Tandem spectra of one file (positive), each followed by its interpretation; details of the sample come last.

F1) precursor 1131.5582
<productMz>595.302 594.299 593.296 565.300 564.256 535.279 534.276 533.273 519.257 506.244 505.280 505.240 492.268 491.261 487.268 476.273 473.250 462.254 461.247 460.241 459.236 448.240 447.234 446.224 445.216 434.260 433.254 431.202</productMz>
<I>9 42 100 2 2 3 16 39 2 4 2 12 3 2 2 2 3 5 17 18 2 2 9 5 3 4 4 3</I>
Ion formula probably C55H87O24+. Much of the strong signal is not assigned to this ion. tR 1158 s.

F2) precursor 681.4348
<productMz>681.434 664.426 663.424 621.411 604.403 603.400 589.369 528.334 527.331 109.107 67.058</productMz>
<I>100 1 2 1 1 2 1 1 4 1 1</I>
Ion formula probably C39H62NaO8+. tR 1171 s.

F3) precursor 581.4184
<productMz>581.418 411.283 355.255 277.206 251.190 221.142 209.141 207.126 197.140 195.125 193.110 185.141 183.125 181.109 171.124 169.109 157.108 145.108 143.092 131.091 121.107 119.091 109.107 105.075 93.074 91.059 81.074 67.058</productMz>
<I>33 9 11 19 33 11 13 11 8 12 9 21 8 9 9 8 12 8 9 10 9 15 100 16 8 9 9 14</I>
By mass alone: 171.124 C7H15N4O+, 157.108 C6H13N4O+, 143.092 C5H11N4O+. No formula scored well. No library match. tR 1172 s.

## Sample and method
Organism: Pseudo-nitzschia multistriata
Acquired on: Bruker Daltonics maXis series
Medium: artificial sea water
Material: cell pellet endo-metabolites
Title: MetaboLights MTBLS1714 - GNPS A metabolomics exploration of the sexual phase in the marine diatom Pseudo-nitzschia multistriata
